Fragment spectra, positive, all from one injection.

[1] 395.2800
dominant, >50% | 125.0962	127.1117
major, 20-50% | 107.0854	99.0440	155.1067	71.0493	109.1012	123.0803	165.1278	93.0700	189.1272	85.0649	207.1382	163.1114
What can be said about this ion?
Candidate ion formulas, none certain: C23H39O5+ 0.84; C24H35N4O+ 0.16. Assuming C23H39O5+: peaks explained: 207.1382 C13H19O2+, 189.1272 C13H17O+, 165.1278 C11H17O+, 163.1114 C11H15O+, 155.1067 C9H15O2+, 127.1117 C8H15O+, 123.0803 C8H11O+, 109.1012 C8H13+, 107.0854 C8H11+, 99.0440 C5H7O2+, 93.0700 C7H9+, 85.0649 C5H9O+, 71.0493 C4H7O+. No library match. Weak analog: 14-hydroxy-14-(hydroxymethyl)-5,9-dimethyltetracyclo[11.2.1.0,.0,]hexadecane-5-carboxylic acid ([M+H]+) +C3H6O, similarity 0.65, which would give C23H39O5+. RT = 4.1 min

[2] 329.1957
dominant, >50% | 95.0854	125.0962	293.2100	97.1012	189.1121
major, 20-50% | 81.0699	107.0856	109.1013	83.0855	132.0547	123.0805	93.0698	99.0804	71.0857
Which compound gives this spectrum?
Tentative composition C17H29O6+. Another ion of the same compound would help confirm this. RT = 4.1 min.
Fragment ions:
- 71.0857 C5H11+
- 81.0699 C6H9+
- 83.0855 C6H11+
- 93.0698 C7H9+
- 95.0854 C7H11+
- 97.1012 C7H13+
- 99.0804 C6H11O+
- 107.0856 C8H11+
- 109.1013 C8H13+
- 123.0805 C8H11O+
- 189.1121 C9H17O4+ loss of C8H12O2

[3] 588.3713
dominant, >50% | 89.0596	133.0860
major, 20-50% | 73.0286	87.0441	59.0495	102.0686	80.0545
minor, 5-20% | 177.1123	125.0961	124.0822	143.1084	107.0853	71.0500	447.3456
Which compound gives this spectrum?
Tentative composition C30H54NO10+. This scan alone may not settle the call. RT = 4.1 min.
Fragment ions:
- 59.0495 C3H7O+
- 71.0500 C4H7O+
- 73.0286 C3H5O2+
- 87.0441 C4H7O2+
- 89.0596 C4H9O2+
- 107.0853 C8H11+
- 133.0860 C6H13O3+
- 177.1123 C8H17O4+
- 447.3456 C28H47O4+ loss of C2H7NO6

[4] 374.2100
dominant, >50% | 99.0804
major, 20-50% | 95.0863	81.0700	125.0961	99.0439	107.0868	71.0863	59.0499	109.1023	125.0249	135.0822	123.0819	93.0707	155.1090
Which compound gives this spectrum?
Small ions: 123.0819 C8H11O+, 109.1023 C8H13+, 107.0868 C8H11+, 95.0863 C7H11+, 93.0707 C7H9+, 81.0700 C6H9+, 71.0863 C5H11+, 59.0499 C3H7O+. No formula scored well. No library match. RT = 4.1 min

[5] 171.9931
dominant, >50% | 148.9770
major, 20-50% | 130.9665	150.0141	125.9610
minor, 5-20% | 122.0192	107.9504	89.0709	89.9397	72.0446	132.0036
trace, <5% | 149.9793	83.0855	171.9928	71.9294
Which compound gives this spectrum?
Likely inorganic or metal-containing ion. RT = 4.1 min

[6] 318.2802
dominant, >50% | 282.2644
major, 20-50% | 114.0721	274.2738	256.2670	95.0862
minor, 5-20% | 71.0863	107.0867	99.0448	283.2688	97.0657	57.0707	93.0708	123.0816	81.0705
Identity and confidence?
Small ions: 123.0816 C8H11O+, 107.0867 C8H11+, 95.0862 C7H11+, 93.0708 C7H9+, 81.0705 C6H9+, 71.0863 C5H11+, 57.0707 C4H9+. No formula scored well. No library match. RT = 4.1 min

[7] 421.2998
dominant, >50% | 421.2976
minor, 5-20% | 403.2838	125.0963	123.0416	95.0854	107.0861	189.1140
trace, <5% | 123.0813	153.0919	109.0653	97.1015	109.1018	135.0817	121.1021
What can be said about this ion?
Small ions: 121.1021 C9H13+, 109.1018 C8H13+, 107.0861 C8H11+, 97.1015 C7H13+. No formula scored well. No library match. RT = 4.1 min

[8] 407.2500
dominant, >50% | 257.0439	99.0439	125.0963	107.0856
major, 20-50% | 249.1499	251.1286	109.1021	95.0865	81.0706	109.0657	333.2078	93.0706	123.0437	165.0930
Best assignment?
Small ions: 109.1021 C8H13+, 107.0856 C8H11+, 95.0865 C7H11+, 93.0706 C7H9+, 81.0706 C6H9+. No formula scored well. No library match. RT = 4.1 min

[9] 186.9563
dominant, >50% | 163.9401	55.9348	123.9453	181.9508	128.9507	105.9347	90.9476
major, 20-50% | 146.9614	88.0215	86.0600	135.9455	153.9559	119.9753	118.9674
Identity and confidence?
Likely inorganic or metal-containing ion. RT = 4.1 min

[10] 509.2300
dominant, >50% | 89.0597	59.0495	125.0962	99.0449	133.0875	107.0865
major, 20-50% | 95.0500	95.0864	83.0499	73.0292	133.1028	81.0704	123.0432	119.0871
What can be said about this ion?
Tentative composition C24H38NaO10+. Another ion of the same compound would help confirm this. RT = 4.1 min.
Fragment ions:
- 59.0495 C3H7O+
- 73.0292 C3H5O2+
- 81.0704 C6H9+
- 83.0499 C5H7O+
- 89.0597 C4H9O2+
- 95.0500 C6H7O+
- 95.0864 C7H11+
- 99.0449 C5H7O2+
- 107.0865 C8H11+
- 123.0432 C7H7O2+

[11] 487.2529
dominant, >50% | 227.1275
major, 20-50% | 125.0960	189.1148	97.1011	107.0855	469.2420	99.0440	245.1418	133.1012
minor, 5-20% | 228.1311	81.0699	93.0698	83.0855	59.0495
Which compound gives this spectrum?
Tentative composition C24H39O10+. RT = 4.1 min.
Fragment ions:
- 59.0495 C3H7O+
- 81.0699 C6H9+
- 83.0855 C6H11+
- 93.0698 C7H9+
- 97.1011 C7H13+
- 99.0440 C5H7O2+
- 107.0855 C8H11+
- 133.1012 C10H13+
- 227.1275 C12H19O4+
- 469.2420 C24H37O9+ loss of H2O

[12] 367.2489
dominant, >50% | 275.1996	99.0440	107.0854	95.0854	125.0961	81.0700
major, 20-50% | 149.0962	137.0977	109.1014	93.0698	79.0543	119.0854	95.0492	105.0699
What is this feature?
Composition C21H35O5+; not identified further. This scan alone may not settle the call. RT = 4.2 min.
Fragment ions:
- 79.0543 C6H7+
- 81.0700 C6H9+
- 93.0698 C7H9+
- 95.0492 C6H7O+
- 95.0854 C7H11+
- 99.0440 C5H7O2+
- 105.0699 C8H9+
- 107.0854 C8H11+
- 109.1014 C8H13+
- 119.0854 C9H11+
- 149.0962 C10H13O+
- 275.1996 C18H27O2+ loss of C3H8O3

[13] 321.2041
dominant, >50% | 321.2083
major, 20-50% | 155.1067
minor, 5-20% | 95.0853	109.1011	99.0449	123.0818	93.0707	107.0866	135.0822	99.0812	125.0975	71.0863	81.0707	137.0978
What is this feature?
Small ions: 123.0818 C8H11O+, 107.0866 C8H11+, 93.0707 C7H9+, 81.0707 C6H9+, 71.0863 C5H11+. No formula scored well. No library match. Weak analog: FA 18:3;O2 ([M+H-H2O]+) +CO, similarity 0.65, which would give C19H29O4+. RT = 4.2 min

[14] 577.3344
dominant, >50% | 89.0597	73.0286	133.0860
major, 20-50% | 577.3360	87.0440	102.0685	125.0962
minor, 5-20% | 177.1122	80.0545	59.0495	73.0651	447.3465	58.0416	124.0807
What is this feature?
Small ions: 89.0597 C4H9O2+, 87.0440 C4H7O2+, 73.0286 C3H5O2+, 59.0495 C3H7O+. Often a marker: 89.0597 (polyethylene glycol unit); isomers are possible. No formula scored well. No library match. RT = 4.2 min

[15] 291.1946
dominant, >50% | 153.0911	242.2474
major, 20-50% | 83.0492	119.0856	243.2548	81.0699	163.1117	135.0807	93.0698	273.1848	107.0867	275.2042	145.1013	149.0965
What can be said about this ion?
C18H27O3+; most likely C18H26O3 as [M+H]+. No structure assigned. RT = 4.2 min.
Fragment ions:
- 81.0699 C6H9+
- 83.0492 C5H7O+
- 93.0698 C7H9+ loss of C11H18O3
- 107.0867 C8H11+ loss of C10H16O3
- 119.0856 C9H11+ loss of C9H16O3
- 135.0807 C9H11O+ loss of C9H16O2
- 145.1013 C11H13+ loss of C7H14O3
- 149.0965 C10H13O+ loss of C8H14O2
- 153.0911 C9H13O2+ loss of C9H14O
- 163.1117 C11H15O+ loss of C7H12O2
- 273.1848 C18H25O2+ loss of H2O

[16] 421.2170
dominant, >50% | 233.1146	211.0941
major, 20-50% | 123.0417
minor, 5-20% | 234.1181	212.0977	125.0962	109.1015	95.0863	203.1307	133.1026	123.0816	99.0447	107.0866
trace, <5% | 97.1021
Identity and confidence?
Small ions: 123.0816 C8H11O+, 109.1015 C8H13+, 107.0866 C8H11+, 95.0863 C7H11+. No formula scored well. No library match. RT = 4.2 min

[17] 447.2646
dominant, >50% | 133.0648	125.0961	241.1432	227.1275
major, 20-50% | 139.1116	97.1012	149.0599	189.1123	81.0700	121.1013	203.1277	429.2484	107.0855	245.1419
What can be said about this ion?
Small ions: 121.1013 C9H13+, 107.0855 C8H11+, 97.1012 C7H13+, 81.0700 C6H9+. No formula scored well. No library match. RT = 4.2 min

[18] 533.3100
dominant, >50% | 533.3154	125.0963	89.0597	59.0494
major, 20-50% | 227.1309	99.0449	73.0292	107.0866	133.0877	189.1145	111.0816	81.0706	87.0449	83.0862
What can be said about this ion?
Tentative composition C30H45O8+. RT = 4.2 min.
Fragment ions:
- 59.0494 C3H7O+
- 73.0292 C3H5O2+
- 81.0706 C6H9+
- 83.0862 C6H11+
- 87.0449 C4H7O2+
- 99.0449 C5H7O2+
- 107.0866 C8H11+
- 111.0816 C7H11O+
- 533.3154 precursor

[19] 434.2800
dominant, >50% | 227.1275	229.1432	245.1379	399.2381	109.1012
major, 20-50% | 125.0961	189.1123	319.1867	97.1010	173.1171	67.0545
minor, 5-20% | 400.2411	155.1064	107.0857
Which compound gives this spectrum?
Small ions: 109.1012 C8H13+, 107.0857 C8H11+, 97.1010 C7H13+, 67.0545 C5H7+. No formula scored well. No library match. RT = 4.2 min

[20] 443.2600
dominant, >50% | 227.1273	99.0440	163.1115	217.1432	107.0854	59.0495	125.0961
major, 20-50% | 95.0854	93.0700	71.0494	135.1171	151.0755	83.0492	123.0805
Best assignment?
Tentative composition C23H39O8+. RT = 4.2 min.
Fragment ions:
- 59.0495 C3H7O+
- 71.0494 C4H7O+
- 83.0492 C5H7O+
- 93.0700 C7H9+
- 95.0854 C7H11+
- 99.0440 C5H7O2+
- 107.0854 C8H11+
- 123.0805 C8H11O+
- 135.1171 C10H15+
- 151.0755 C9H11O2+
- 163.1115 C11H15O+
- 217.1432 C11H21O4+
- 227.1273 C12H19O4+

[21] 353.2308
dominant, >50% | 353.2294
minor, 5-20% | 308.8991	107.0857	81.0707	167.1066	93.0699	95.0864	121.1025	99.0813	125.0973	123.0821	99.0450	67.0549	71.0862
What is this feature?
C20H33O5+; most likely C20H32O5 as [M+H]+. No structure assigned. This scan alone may not settle the call. RT = 4.2 min.
Fragment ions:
- 67.0549 C5H7+
- 71.0862 C5H11+
- 81.0707 C6H9+
- 93.0699 C7H9+
- 95.0864 C7H11+
- 99.0450 C5H7O2+
- 99.0813 C6H11O+
- 107.0857 C8H11+
- 121.1025 C9H13+
- 167.1066 C10H15O2+ loss of C10H18O3
- 353.2294 precursor

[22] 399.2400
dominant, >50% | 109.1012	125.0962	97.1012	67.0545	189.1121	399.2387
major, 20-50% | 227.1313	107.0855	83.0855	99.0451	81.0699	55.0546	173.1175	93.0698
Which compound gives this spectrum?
C21H35O7+; most likely C21H34O7 as [M+H]+. No structure assigned. RT = 4.2 min.
Fragment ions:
- 55.0546 C4H7+
- 67.0545 C5H7+
- 81.0699 C6H9+
- 83.0855 C6H11+
- 93.0698 C7H9+
- 97.1012 C7H13+
- 99.0451 C5H7O2+
- 107.0855 C8H11+
- 109.1012 C8H13+
- 173.1175 C9H17O3+
- 189.1121 C9H17O4+
- 399.2387 precursor

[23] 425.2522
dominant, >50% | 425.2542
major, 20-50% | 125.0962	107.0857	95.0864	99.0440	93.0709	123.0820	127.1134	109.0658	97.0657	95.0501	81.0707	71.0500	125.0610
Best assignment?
Tentative composition C23H37O7+. This scan alone may not settle the call. RT = 4.2 min.
Fragment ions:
- 71.0500 C4H7O+
- 81.0707 C6H9+
- 93.0709 C7H9+
- 95.0501 C6H7O+
- 95.0864 C7H11+
- 97.0657 C6H9O+
- 99.0440 C5H7O2+
- 107.0857 C8H11+
- 109.0658 C7H9O+
- 125.0610 C7H9O2+
- 425.2542 precursor

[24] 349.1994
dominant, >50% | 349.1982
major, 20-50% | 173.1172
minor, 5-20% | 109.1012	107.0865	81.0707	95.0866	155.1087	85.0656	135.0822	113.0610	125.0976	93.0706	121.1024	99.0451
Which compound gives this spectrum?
Tentative composition C20H29O5+. RT = 4.2 min.
Fragment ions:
- 81.0707 C6H9+
- 85.0656 C5H9O+
- 93.0706 C7H9+
- 95.0866 C7H11+
- 99.0451 C5H7O2+
- 107.0865 C8H11+
- 109.1012 C8H13+
- 113.0610 C6H9O2+
- 121.1024 C9H13+
- 173.1172 C9H17O3+ loss of C11H12O2
- 349.1982 precursor

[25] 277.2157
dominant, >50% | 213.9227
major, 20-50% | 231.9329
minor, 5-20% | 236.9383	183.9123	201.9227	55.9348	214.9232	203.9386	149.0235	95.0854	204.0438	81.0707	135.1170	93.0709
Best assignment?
Tentative composition C18H29O2+. Much of the strong signal is not assigned to this ion. RT = 4.2 min

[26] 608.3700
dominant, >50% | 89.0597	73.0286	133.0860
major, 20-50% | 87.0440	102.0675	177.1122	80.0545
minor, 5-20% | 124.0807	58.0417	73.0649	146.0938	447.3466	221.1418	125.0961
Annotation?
Small ions: 89.0597 C4H9O2+, 87.0440 C4H7O2+, 73.0286 C3H5O2+. Often a marker: 89.0597 (polyethylene glycol unit); isomers are possible. No formula scored well. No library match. RT = 4.2 min

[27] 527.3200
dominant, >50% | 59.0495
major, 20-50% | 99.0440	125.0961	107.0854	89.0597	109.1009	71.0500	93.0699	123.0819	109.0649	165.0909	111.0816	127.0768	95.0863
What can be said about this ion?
C28H47O9+; most likely C28H46O9 as [M+H]+. No structure assigned. RT = 4.2 min.
Fragment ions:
- 59.0495 C3H7O+
- 71.0500 C4H7O+
- 89.0597 C4H9O2+
- 93.0699 C7H9+
- 95.0863 C7H11+
- 99.0440 C5H7O2+
- 107.0854 C8H11+
- 109.0649 C7H9O+
- 109.1009 C8H13+
- 111.0816 C7H11O+
- 123.0819 C8H11O+
- 127.0768 C7H11O2+
- 165.0909 C10H13O2+

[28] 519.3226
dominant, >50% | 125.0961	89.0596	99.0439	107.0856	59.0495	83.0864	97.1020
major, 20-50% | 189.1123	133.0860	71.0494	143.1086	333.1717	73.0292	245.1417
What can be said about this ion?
Small ions: 107.0856 C8H11+, 97.1020 C7H13+, 89.0596 C4H9O2+, 83.0864 C6H11+, 73.0292 C3H5O2+, 59.0495 C3H7O+. Often a marker: 89.0596 (polyethylene glycol unit); isomers are possible. No formula scored well. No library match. RT = 4.2 min

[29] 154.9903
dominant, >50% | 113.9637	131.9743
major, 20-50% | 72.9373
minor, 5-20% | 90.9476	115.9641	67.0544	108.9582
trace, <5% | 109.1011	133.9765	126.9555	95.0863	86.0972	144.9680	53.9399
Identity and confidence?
Likely inorganic or metal-containing ion. RT = 4.2 min

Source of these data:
Organism: Homo sapiens
Mass spectrometer: Q Exactive
Preparation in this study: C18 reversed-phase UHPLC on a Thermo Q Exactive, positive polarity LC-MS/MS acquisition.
Method: C18 RP-UHPLC, positive mode, Q Exactive
Material: feces
Project: ONR HumanStudy
Tags: Sleep
